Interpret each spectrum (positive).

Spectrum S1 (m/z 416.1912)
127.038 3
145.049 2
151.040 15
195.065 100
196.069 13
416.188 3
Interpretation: C19H30NO9+; most likely C19H30NO9 as [M]+. No structure assigned. RT 0.4 min.
Possible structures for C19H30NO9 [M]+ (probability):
COc1cc(C(=O)OCC[N+](C)(C)C)ccc1OC1OC(CO)C(O)C(O)C1O (in silico) (21%)
none of these (79%)
Annotated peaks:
151.040: C8H7O3+
195.065: C10H11O4+
416.188: C19H30NO9+ (precursor)

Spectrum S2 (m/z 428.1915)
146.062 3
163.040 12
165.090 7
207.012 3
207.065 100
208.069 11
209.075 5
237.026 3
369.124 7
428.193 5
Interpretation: C20H30NO9+; most likely C20H30NO9 as [M]+. No structure assigned. Likely class: Cinnamic acids and derivatives. RT 0.7 min.
Possible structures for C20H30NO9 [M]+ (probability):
C[N+](C)(C)CCOC(=O)C=Cc1ccc(O)c(OC2OC(CO)C(O)C(O)C2O)c1 (in silico) (10%)
C[N+](C)(C)CCOC(=O)C=Cc1ccc(OC2OC(CO)C(O)C(O)C2O)c(O)c1 (in silico) (6%)
none of these (84%)
Annotated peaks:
163.040: C9H7O3+
207.065: C11H11O4+
428.193: C20H30NO9+ (precursor)

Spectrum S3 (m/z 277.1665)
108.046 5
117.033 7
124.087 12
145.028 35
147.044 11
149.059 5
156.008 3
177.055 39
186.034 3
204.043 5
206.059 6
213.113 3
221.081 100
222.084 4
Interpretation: The ion is C14H21N4O2+. A better scan would help confirm this. Some main peaks are unassigned, so the spectrum may be mixed. RT 2.9 min.

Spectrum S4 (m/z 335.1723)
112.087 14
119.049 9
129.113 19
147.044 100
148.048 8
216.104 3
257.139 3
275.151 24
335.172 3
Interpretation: Candidate ion formulas, none certain: C16H23N4O4+ (78% of fragment height). Neutral losses: C2H4O2 to 275.151. By mass alone: 129.113 C5H13N4+, 112.087 C5H10N3+. RT 3.2 min.

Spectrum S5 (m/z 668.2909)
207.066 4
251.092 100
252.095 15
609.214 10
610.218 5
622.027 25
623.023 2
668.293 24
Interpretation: Tentative composition C32H46NO14+. RT 3.3 min.
Possible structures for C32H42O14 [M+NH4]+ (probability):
COc1cc(C=CC(=O)OCCOCCOCCOCCOCCOC(=O)C=Cc2cc(OC)c(O)c(OC)c2)cc(OC)c1O (in silico) (20%)
none of these (80%)
Annotated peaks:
207.066: C11H11O4+
251.092: C13H15O5+
668.293: C32H46NO14+ (precursor)

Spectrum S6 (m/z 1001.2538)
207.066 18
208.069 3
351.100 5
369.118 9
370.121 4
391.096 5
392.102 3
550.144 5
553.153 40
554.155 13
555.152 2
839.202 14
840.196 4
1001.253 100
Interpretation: Tentatively COc1cc(C=CC(=O)OCC2OC(OC3C(Oc4c(-c5ccc(O)cc5)oc5cc(OC6OC(CO)C(O)C(O)C6O)cc(O)c5c4=O)OC(CO)C(O)C3O)C(O)C(O)C2O)cc(OC)c1O or a related isomer (C44H50O25, [M+Na]+). Likely class: Flavonoids. RT 3.3 min.
Possible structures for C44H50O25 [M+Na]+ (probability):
COc1cc(C=CC(=O)OC2C(OC3C(Oc4c(-c5ccc(O)cc5)oc5cc(OC6OC(CO)C(O)C(O)C6O)cc(O)c5c4=O)OC(CO)C(O)C3O)OC(CO)C(O)C2O)cc(OC)c1O (27%)
COc1cc(C=CC(=O)OCC2OC(OC3C(Oc4c(-c5ccc(O)cc5)oc5cc(OC6OC(CO)C(O)C(O)C6O)cc(O)c5c4=O)OC(CO)C(O)C3O)C(O)C(O)C2O)cc(OC)c1O (11%)
COc1cc(C=CC(=O)OC2C(O)C(CO)OC(OC3C(Oc4c(-c5ccc(O)cc5)oc5cc(OC6OC(CO)C(O)C(O)C6O)cc(O)c5c4=O)OC(CO)C(O)C3O)C2O)cc(OC)c1O (7%)
COc1cc(C=CC(=O)OC2C(OCC3OC(Oc4cc(O)c5c(=O)c(OC6OC(CO)C(O)C(O)C6O)c(-c6ccc(O)cc6)oc5c4)C(O)C(O)C3O)OC(CO)C(O)C2O)cc(OC)c1O (4%)
COc1cc(C=CC(=O)OC2C(CO)OC(OC3C(Oc4c(-c5ccc(O)cc5)oc5cc(OC6OC(CO)C(O)C(O)C6O)cc(O)c5c4=O)OC(CO)C(O)C3O)C(O)C2O)cc(OC)c1O (3%)
none of these (48%)
Annotated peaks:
207.066: C11H11O4+
351.100: C22H16NaO3+
369.118: C17H21O9+
553.153: C23H30NaO14+
839.202: C38H40NaO20+
1001.253: C44H50NaO25+ (precursor)

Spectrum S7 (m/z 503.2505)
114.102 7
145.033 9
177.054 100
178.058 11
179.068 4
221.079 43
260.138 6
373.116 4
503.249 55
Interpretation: C25H35N4O7+; most likely C25H34N4O7 as [M+H]+. No structure assigned. A better scan would help confirm this. RT 3.5 min.
Possible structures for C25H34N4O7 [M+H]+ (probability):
COc1cc(C(O)C(CO)Oc2ccc(C=CC(=O)NCCCCNC(=N)N)cc2OC)ccc1O (in silico) (16%)
none of these (84%)
Annotated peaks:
114.102: C5H12N3+
177.054: C10H9O3+
221.079: C10H11N3O3+•
503.249: C25H35N4O7+ (precursor)

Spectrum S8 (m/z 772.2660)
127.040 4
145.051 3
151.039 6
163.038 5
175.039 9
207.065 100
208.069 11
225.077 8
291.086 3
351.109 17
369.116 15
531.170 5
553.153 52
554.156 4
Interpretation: C34H46NO19+; most likely C34H42O19 as [M+NH4]+. No structure assigned. Likely class: Cinnamic acids and derivatives. RT 4.2 min.
Possible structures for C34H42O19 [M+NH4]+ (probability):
3',6-Disinapoylsucrose, COc1cc(C=CC(=O)OCC2OC(OC3(CO)OC(CO)C(O)C3OC(=O)C=Cc3cc(OC)c(O)c(OC)c3)C(O)C(O)C2O)cc(OC)c1O (7%)
Sibiricose A4, COc1cc(C=CC(=O)OC2C(CO)OC(OC3(CO)OC(CO)C(O)C3OC(=O)C=Cc3cc(OC)c(O)c(OC)c3)C(O)C2O)cc(OC)c1O (6%)
COc1cc(C=CC(=O)OCC2OC(CO)(OC3OC(CO)C(O)C(OC(=O)C=Cc4cc(OC)c(O)c(OC)c4)C3O)C(O)C2O)cc(OC)c1O (5%)
1,2-Disinapoylgentiobiose, COc1cc(C=CC(=O)OC2OC(COC3OC(CO)C(O)C(O)C3O)C(O)C(O)C2OC(=O)C=Cc2cc(OC)c(O)c(OC)c2)cc(OC)c1O (4%)
COc1cc(C=CC(=O)OC2C(OC3(CO)OC(CO)C(O)C3OC(=O)C=Cc3cc(OC)c(O)c(OC)c3)OC(CO)C(O)C2O)cc(OC)c1O (4%)
none of these (74%)
Annotated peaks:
151.039: C8H7O3+
175.039: C10H7O3+
207.065: C11H11O4+
351.109: C17H19O8+
369.116: C27H15NO+•
531.170: C23H31O14+

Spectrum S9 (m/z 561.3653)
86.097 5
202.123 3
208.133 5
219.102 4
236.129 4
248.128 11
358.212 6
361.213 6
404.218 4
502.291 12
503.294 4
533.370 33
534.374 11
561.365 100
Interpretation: Neutral losses: CO to 533.370, C3H9N to 502.291. By mass alone: 86.097 C5H12N+. RT 4.3 min.

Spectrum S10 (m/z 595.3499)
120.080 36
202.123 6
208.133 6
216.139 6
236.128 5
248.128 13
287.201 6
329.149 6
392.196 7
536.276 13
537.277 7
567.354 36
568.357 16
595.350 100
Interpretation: Neutral losses: CO to 567.354, C3H9N to 536.276. By mass alone: 120.080 C8H10N+. RT 4.5 min.

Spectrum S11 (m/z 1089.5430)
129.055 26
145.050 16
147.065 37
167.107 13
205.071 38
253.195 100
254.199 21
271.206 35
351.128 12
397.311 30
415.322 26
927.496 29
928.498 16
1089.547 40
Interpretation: Tentatively CC(=O)OCC1OC(OC2C(O)C(CO)OC(OC3CCC4(C)C(=CCC5C4CCC4(C)C5CC5OC(O)(CCC(C)COC6OC(C)C(O)C(O)C6O)C(C)C54)C3)C2O)C(O)C(OC2OC(CO)C(O)C(O)C2O)C1O or a related isomer (C53H86O24, [M+H-H2O]+). Likely class: Steroids and steroid derivatives. RT 4.5 min.
Annotated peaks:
129.055: C6H9O3+
145.050: C6H9O4+
147.065: C6H11O4+
167.107: C10H15O2+
205.071: C8H13O6+
253.195: C19H25+
271.206: C19H27O+
351.128: C14H23O10+
397.311: C27H41O2+
415.322: C27H43O3+
927.496: C47H75O18+
1089.547: C53H85O23+ (precursor)

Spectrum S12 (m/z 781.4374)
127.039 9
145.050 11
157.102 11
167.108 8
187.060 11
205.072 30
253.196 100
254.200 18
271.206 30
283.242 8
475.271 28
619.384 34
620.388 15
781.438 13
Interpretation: C41H65O14+; most likely C41H64O14 as [M+H]+. No structure assigned. RT 4.5 min.
Annotated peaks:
127.039: C6H7O3+
145.050: C6H9O4+
157.102: C12H13+
187.060: C8H11O5+
253.196: C19H25+
271.206: C19H27O+
283.242: C21H31+
475.271: C27H39O7+
619.384: C35H55O9+
781.438: C41H65O14+ (precursor)

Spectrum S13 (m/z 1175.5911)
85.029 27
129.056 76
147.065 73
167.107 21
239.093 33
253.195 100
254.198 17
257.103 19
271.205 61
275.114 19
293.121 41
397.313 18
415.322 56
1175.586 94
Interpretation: By mass alone: 147.065 C6H11O4+, 85.029 C4H5O2+. RT 4.8 min.

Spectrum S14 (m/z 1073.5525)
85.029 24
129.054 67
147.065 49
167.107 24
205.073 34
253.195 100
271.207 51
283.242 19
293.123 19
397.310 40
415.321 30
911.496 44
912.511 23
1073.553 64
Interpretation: Tentatively CC(=O)OC1C(OC2C(OC3CCC4(C)C(=CCC5C4CCC4(C)C5CC5OC(O)(CCC(C)COC6OC(CO)C(O)C(O)C6O)C(C)C54)C3)OC(CO)C(OC3OC(C)C(O)C(O)C3O)C2O)OC(C)C(O)C1O or a related isomer (C53H86O23, [M+H-H2O]+). Likely class: Steroids and steroid derivatives. RT 5.0 min.
Annotated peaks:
85.029: C4H5O2+
129.054: C6H9O3+
147.065: C6H11O4+
167.107: C10H15O2+
253.195: C19H25+
271.207: C19H27O+
283.242: C21H31+
293.123: C12H21O8+
397.310: C27H41O2+
415.321: C27H43O3+
912.511: C47H76O17+•
1073.553: C53H85O22+ (precursor)

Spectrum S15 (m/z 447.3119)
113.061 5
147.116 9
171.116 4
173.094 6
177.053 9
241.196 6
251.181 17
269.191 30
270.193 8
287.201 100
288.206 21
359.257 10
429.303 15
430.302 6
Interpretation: C27H43O5+; most likely C27H42O5 as [M+H]+. No structure assigned. Likely class: Steroids and steroid derivatives. RT 5.3 min.
Possible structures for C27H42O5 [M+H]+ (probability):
CC1COC2(CC1O)OC1CC3C4CC(=O)C5CC(O)CCC5(C)C4CCC3(C)C1C2C (in silico) (15%)
Cepagenin, CC1COC2(CC1O)OC1CC3C4CC=C5CC(O)CC(O)C5(C)C4CCC3(C)C1C2C (4%)
CC1C2C(CC3C4CC=C5CC(O)CC(O)C5(C)C4CCC32C)OC12CCC(C)(CO)O2 (3%)
Karatavegenin C, CC1COC2(CC1O)OC1CC3C4CC=C5CC(O)C(O)CC5(C)C4CCC3(C)C1C2C (3%)
none of these (75%)
Annotated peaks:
147.116: C11H15+
171.116: C13H15+
269.191: C19H25O+
287.201: C19H27O2+
359.257: C23H35O3+ (loss of C4H8O2)

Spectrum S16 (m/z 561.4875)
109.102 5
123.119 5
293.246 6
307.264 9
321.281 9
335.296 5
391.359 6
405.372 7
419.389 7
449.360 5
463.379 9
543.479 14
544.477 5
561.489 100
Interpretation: Tentative composition C36H65O4+. RT 7.4 min.
Annotated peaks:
109.102: C8H13+
307.264: C20H35O2+
335.296: C22H39O2+
391.359: C26H47O2+
405.372: C27H49O2+
419.389: C28H51O2+
463.379: C29H51O4+ (loss of C7H14)
543.479: C36H63O3+ (loss of H2O)
561.489: C36H65O4+ (precursor)

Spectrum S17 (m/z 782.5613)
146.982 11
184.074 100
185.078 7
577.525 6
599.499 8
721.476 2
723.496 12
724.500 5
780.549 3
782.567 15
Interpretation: A weak lead: PC 36:5, C44H78NO8P, [M+H]+. What was isolated is the M+2 isotope of that ion. RT 9.1 min.

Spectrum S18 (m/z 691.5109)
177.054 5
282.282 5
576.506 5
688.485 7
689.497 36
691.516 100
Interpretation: Tentative composition C39H72NaO8+. A better scan would help confirm this. RT 9.5 min.

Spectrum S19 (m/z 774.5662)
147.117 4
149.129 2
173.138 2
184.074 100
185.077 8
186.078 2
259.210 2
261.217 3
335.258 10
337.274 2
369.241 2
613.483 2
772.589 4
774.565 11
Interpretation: C42H81NO9P+; most likely C42H80NO9P as [M+H]+. No structure assigned. Likely class: Glycerophospholipids. A better scan would help confirm this. RT 9.6 min.
Annotated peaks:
184.074: C5H15NO4P+
335.258: C21H35O3+
774.565: C42H81NO9P+ (precursor)

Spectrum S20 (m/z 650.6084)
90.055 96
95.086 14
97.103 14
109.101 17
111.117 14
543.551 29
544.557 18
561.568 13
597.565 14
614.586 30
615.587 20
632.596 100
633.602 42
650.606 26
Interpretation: Tentative composition C41H80NO4+. RT 10.0 min.
Annotated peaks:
90.055: C3H8NO2+
95.086: C7H11+
109.101: C8H13+
111.117: C8H15+
543.551: C38H71O+
614.586: C41H76NO2+ (loss of 2 H2O)
632.596: C41H78NO3+ (loss of H2O)
650.606: C41H80NO4+ (precursor)

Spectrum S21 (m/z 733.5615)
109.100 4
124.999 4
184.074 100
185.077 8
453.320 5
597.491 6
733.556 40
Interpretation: Likely the lipid PE 35:1 (C40H78NO8P, [M+H]+). What was isolated is the M+1 isotope of that ion. RT 10.3 min.

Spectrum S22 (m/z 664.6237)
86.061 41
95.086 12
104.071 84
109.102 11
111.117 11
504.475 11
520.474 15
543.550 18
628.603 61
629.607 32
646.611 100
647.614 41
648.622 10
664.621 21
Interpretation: Tentative composition C42H82NO4+. RT 10.7 min.
Annotated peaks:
86.061: C4H8NO+
95.086: C7H11+
104.071: C4H10NO2+
109.102: C8H13+
111.117: C8H15+
520.474: C33H62NO3+
543.550: C38H71O+
628.603: C42H78NO2+ (loss of 2 H2O)
664.621: C42H82NO4+ (precursor)

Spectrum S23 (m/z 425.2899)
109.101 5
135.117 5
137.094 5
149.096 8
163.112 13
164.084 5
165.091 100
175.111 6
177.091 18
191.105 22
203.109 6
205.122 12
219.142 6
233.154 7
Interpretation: By mass alone: 163.112 C11H15O+, 149.096 C10H13O+, 135.117 C10H15+. RT 10.7 min.

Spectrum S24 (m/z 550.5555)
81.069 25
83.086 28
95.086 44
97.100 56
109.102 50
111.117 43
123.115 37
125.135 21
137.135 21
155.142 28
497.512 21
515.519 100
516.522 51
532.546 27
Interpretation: Neutral losses: H2O to 532.546, H2O + NH3 to 515.519. By mass alone: 111.117 C8H15+, 109.102 C8H13+, 95.086 C7H11+, 83.086 C6H11+, 81.069 C6H9+. RT 10.8 min.

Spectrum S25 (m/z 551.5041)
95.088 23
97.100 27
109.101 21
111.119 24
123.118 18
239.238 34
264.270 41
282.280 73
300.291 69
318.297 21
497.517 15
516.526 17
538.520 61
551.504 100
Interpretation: By mass alone: 123.118 C9H15+, 109.101 C8H13+. RT 11.0 min.

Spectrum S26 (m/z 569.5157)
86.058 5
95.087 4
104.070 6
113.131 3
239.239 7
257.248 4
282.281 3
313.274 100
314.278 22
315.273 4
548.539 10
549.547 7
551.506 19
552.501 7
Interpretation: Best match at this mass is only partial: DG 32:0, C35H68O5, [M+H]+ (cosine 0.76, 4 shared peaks). Candidate ion formulas, none certain: C35H69O5+ (37% of fragment height). Top candidate: [M+H]+ of C35H68O5. Under C35H69O5+: fragment formulas: 551.506 C35H67O4+, 313.274 C19H37O3+. Neutral losses: H2O to 551.506. RT 11.0 min.

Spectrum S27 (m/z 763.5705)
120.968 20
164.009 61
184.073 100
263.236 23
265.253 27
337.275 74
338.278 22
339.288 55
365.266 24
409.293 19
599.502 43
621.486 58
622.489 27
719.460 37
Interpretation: Unassigned. RT 11.1 min.

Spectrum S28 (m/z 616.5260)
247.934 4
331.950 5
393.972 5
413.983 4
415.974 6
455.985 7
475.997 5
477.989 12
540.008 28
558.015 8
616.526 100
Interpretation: Tentative composition C37H71NNaO4+. Another ion of the same compound would help confirm this. RT 11.6 min.

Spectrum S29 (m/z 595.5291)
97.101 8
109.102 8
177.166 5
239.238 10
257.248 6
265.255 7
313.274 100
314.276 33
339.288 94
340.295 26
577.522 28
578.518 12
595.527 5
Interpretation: Tentative composition C37H71O5+. RT 11.6 min.

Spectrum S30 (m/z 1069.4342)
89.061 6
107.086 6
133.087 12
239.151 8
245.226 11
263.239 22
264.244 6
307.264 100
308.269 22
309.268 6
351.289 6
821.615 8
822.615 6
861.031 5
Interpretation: By mass alone: 133.087 C6H13O3+, 107.086 C8H11+. RT 11.7 min.

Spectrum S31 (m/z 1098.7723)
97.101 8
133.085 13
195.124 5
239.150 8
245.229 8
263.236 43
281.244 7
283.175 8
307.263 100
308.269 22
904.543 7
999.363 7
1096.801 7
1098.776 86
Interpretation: By mass alone: 97.101 C7H13+. RT 12.8 min.

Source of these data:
Source given for the study: food metagenome
MS platform: maXis
Method: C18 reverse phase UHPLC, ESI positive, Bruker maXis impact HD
Setting: solid material, frozen
Extract: ethanol-water (19:1)
Material: Grain_mixtures_zoo_foods_other_plant
Food category: food_source_complex
Study: GFOP - Food - Beverage - Data set 1
Keywords: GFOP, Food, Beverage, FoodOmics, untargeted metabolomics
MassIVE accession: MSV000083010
